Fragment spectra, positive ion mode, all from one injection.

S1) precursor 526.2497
large	149.0961 [C10H13O+] 329.1592 [C16H25O7+] 311.1484 167.1066 [C10H15O2+] 81.0703 [C6H9+]
small	293.1389 121.1015 [C9H13+] 127.0390 [C6H7O3+] 145.0495 [C6H9O4+] 139.1121 [C9H15O+] 135.0778
Annotation?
Tentatively 6-O-Oleuropeoylsucrose, CC(C)(O)C1CC=C(C(=O)OCC2OC(OC3(CO)OC(CO)C(O)C3O)C(O)C(O)C2O)CC1 or a related isomer (C22H36O13, [M+NH4]+). RT = 3.8 min.
Candidates for C22H36O13 [M+NH4]+, with the chance of each: 0.39 6-O-Oleuropeoylsucrose, CC(C)(O)C1CC=C(C(=O)OCC2OC(OC3(CO)OC(CO)C(O)C3O)C(O)C(O)C2O)CC1; 0.61 something else

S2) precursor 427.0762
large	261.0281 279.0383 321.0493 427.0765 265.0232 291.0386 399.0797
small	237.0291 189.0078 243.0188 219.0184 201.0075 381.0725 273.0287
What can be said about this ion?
Precursor loses C6H10O5 to 265.0232. Ranked ion formulas (unconfirmed): C16H21NaO10P+ (94% of fragment height); C11H25O13P2+ (94% of fragment height). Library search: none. RT = 1.8 min

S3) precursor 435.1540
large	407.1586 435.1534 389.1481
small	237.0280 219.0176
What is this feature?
Reads as metal adduct ion. RT = 3.1 min

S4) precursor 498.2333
large	498.2332 [C24H36NO10+ (precursor)] 170.0811 [C8H12NO3+] 152.0706 [C8H10NO2+] 480.2227 [C24H34NO9+] 149.0961 [C10H13O+]
small	81.0705 [C6H9+] 462.2117 [C24H32NO8+] 293.1384 [C16H21O5+] 167.1066 [C10H15O2+] 136.0756 [C8H10NO+] 134.0600 [C8H8NO+] 121.1014 [C9H13+] 108.0811 [C7H10N+] 106.0654 [C7H8N+]
Identity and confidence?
Likely formula C24H35NO10 ([M+H]+, ion C24H36NO10+). RT = 3.9 min

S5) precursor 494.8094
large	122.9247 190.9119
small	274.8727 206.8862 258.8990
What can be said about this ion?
Reads as inorganic or metal-containing ion. RT = 1.8 min

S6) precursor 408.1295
large	160.0757 [C10H10NO+] 408.1276 [C19H22NO9+ (precursor)] 364.1382 [C18H22NO7+] 142.0650 [C10H8N+]
small	167.0705 [C9H11O3+] 211.0961 [C11H15O4+] 127.0393 [C6H7O3+] 336.3971 322.1282 [C16H20NO6+] 85.0291 [C4H5O2+] 176.0714 [C10H10NO2+] 172.9455 109.0290 [C6H5O2+] 273.0992
Annotation?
Likely formula C19H21NO9 ([M+H]+, ion C19H22NO9+). RT = 1.9 min.
Candidates for C19H21NO9 [M+H]+, with the chance of each: 0.06 O=C(O)CC(=O)OCC1OC(OCc2cnc3ccccc3c2)C(O)C(O)C1O (in silico); 0.04 O=C(O)CC(=O)OCC1OC(OCc2ccc3cccnc3c2)C(O)C(O)C1O (in silico); 0.90 something else

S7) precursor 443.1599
large	443.1584 [C18H27N4O7S+ (precursor)] 281.1064 [C12H17N4O2S+] 122.0714 [C6H8N3+]
small	123.0794
Which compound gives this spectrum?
Best ion formula, uncertain: C18H27N4O7S+. RT = 1.9 min.
Candidates for C18H26N4O7S [M+H]+, with the chance of each: 0.17 Cc1ncc(Cn2c(C)c(CCOC3OC(CO)C(O)C(O)C3O)sc2=O)c(N)n1 (in silico); 0.83 something else

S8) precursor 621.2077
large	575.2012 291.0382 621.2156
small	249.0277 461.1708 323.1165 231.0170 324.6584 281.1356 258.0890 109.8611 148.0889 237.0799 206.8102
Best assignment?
Precursor loses CH2O2 to 575.2012. Ranked ion formulas (unconfirmed): C32H33N2O11+ (76% of fragment height). The first would be C32H32N2O11 as [M+H]+. If C32H33N2O11+: assigned ions: 575.2012 C31H31N2O9+, 461.1708 C26H25N2O6+, 323.1165 C22H15N2O+, 281.1356 C10H21N2O7+. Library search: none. RT = 3.7 min

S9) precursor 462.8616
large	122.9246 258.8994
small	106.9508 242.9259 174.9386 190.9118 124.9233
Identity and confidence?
Reads as inorganic or metal-containing ion. RT = 1.8 min

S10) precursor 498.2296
large	170.0811 [C8H12NO3+] 149.0961 [C10H13O+] 498.2337 [C24H36NO10+ (precursor)] 152.0707 [C8H10NO2+] 311.1484 [C16H23O6+] 167.1065 [C10H15O2+]
small	480.2232 [C24H34NO9+] 81.0705 [C6H9+] 293.1377 [C16H21O5+] 329.1589 [C16H25O7+] 336.3909 134.0597 [C8H8NO+] 121.1009 [C9H13+]
Identity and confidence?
Likely formula C24H35NO10 ([M+H]+, ion C24H36NO10+). RT = 3.8 min

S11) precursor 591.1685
large	591.1658 [C26H32NaO14+ (precursor)] 429.1146 [C20H22NaO9+]
small	321.0585 [C13H14NaO8+] 267.0625 [C14H12NaO4+] 336.3831 511.3911 194.8352 150.9126 181.9859 65.9153
Identity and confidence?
Tentatively O=C(OCc1ccccc1)c1c(OC2OC(CO)C(O)C(O)C2O)cccc1OC1OC(CO)C(O)C(O)C1O or a related isomer (C26H32O14, [M+Na]+). Likely class: Organooxygen compounds. RT = 3.6 min.
Candidates for C26H32O14 [M+Na]+, with the chance of each: 0.11 O=C(OCc1ccccc1)c1c(OC2OC(CO)C(O)C(O)C2O)cccc1OC1OC(CO)C(O)C(O)C1O; 0.11 O=C(OCc1ccccc1)c1cccc(OC2OC(CO)C(O)C(O)C2O)c1OC1OC(CO)C(O)C(O)C1O; 0.78 something else

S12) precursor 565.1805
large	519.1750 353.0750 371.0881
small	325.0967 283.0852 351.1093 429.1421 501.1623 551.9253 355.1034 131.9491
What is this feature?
Precursor loses CH2O2 to 519.1750. Ranked ion formulas (unconfirmed): C29H29N2O10+ (77% of fragment height). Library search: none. RT = 3.8 min

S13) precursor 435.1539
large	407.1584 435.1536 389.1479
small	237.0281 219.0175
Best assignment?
Reads as metal adduct ion. RT = 3.1 min

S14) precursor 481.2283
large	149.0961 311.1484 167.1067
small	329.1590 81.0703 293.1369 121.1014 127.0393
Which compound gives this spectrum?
Low-mass fragments fit 121.1014 C9H13+, 81.0703 C6H9+. No confident formula. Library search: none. RT = 3.8 min

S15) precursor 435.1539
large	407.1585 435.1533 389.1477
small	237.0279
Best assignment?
Reads as metal adduct ion. RT = 3.1 min

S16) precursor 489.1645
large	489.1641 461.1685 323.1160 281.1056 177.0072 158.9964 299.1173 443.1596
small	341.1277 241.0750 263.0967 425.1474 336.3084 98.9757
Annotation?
Precursor loses CO to 461.1685, CH2O2 to 443.1596. Ranked ion formulas (unconfirmed): C19H29N4O9S+ (83% of fragment height). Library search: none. RT = 3.8 min

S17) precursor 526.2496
large	149.0960 [C10H13O+] 311.1485 167.1065 [C10H15O2+] 329.1592 [C16H25O7+] 293.1385 81.0705 [C6H9+]
small	121.1014 [C9H13+] 127.0391 [C6H7O3+] 336.3947 97.0288 [C5H5O2+]
Identity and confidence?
Tentatively 6-O-Oleuropeoylsucrose, CC(C)(O)C1CC=C(C(=O)OCC2OC(OC3(CO)OC(CO)C(O)C3O)C(O)C(O)C2O)CC1 or a related isomer (C22H36O13, [M+NH4]+). Likely class: Saccharolipids. RT = 3.6 min.
Candidates for C22H36O13 [M+NH4]+, with the chance of each: 0.39 6-O-Oleuropeoylsucrose, CC(C)(O)C1CC=C(C(=O)OCC2OC(OC3(CO)OC(CO)C(O)C3O)C(O)C(O)C2O)CC1; 0.61 something else

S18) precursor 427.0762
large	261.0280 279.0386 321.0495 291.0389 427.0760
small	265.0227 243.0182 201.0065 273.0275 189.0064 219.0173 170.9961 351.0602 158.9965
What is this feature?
Precursor loses C6H10O5 to 265.0227. Ranked ion formulas (unconfirmed): C12H19N4O11S+ (100% of fragment height). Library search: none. RT = 1.8 min

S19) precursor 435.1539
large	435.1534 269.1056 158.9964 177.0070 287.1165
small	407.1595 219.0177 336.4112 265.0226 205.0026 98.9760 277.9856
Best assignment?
Precursor loses CO to 407.1595. Ranked ion formulas (unconfirmed): C15H33O10P2+ (90% of fragment height); C16H27N4O8S+ (85% of fragment height). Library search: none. RT = 3.0 min

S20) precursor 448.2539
large	165.0910 [C10H13O2+] 205.1222 [C13H17O2+] 223.1328 [C13H19O3+] 141.0909 [C8H13O2+] 177.1273 [C12H17O+]
small	195.1379 [C12H19O2+] 241.1435 [C13H21O4+] 121.0650 [C8H9O+] 167.0701 [C9H11O3+] 135.1168 [C10H15+] 163.1112 [C11H15O+] 111.0806 [C7H11O+] 153.0909 [C9H13O2+] 187.1125 [C13H15O+]
What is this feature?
Likely formula C21H34O9 ([M+NH4]+, ion C21H38NO9+). This scan alone may not settle the call. RT = 3.6 min

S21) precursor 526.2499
large	149.0962 [C10H13O+] 311.1491 167.1067 [C10H15O2+] 329.1595 [C16H25O7+]
small	293.1370 336.3601 81.0705 [C6H9+] 336.3951 203.8474 145.0490 [C6H9O4+] 121.1011 [C9H13+] 242.9958 211.1221 243.0232
Best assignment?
Likely formula C22H36O13 ([M+NH4]+, ion C22H40NO13+). This scan alone may not settle the call. RT = 3.5 min.
Candidates for C22H36O13 [M+NH4]+, with the chance of each: 0.18 CC(=CCOC1OC(CO)C(O)C(O)C1O)CCC=C(C)C(=O)OC1OC(CO)C(O)C(O)C1O; 0.03 6-O-Oleuropeoylsucrose, CC(C)(O)C1CC=C(C(=O)OCC2OC(OC3(CO)OC(CO)C(O)C3O)C(O)C(O)C2O)CC1; 0.79 something else

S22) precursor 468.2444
large	149.0962 [C10H13O+] 311.1484 167.1062 [C10H15O2+] 329.1598 293.1385
small	427.1272 81.0704 [C6H9+] 121.1015 [C9H13+] 248.0220
Best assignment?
Likely formula C20H34O11 ([M+NH4]+, ion C20H38NO11+). This scan alone may not settle the call. RT = 3.9 min

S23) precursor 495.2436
large	149.0961 [C10H13O+] 311.1487 167.1066 [C10H15O2+]
small	329.1584 [C16H25O7+] 81.0704 [C6H9+] 293.1393 121.1017 [C9H13+] 111.0445 [C6H7O2+] 429.3885
Best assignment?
Likely formula C22H38O12 ([M+H]+, ion C22H39O12+). RT = 3.9 min

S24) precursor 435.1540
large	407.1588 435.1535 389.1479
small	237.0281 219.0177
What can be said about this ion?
Reads as metal adduct ion. RT = 3.1 min

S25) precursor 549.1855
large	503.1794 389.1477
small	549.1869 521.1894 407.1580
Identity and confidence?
Precursor loses CH2O2 to 503.1794. Ranked ion formulas (unconfirmed): C29H29N2O9+ (90% of fragment height). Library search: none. RT = 3.6 min

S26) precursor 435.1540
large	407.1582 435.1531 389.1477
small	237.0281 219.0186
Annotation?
Reads as metal adduct ion. RT = 3.1 min

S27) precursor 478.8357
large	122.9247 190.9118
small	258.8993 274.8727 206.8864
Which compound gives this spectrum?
Reads as inorganic or metal-containing ion. RT = 1.8 min

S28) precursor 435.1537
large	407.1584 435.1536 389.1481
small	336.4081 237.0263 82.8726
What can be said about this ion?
Reads as metal adduct ion. RT = 3.1 min

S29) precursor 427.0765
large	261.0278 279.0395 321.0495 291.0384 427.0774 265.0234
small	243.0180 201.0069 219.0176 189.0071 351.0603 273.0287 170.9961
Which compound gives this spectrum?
Precursor loses C6H10O5 to 265.0234. No confident formula. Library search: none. RT = 1.9 min

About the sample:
Organism or sample type: Salvia apiana
Instrument: Orbitrap Fusion
Setting: botanical garden, adult live plants
Material: leaf
Data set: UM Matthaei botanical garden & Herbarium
Tags: Plant peptides
Repository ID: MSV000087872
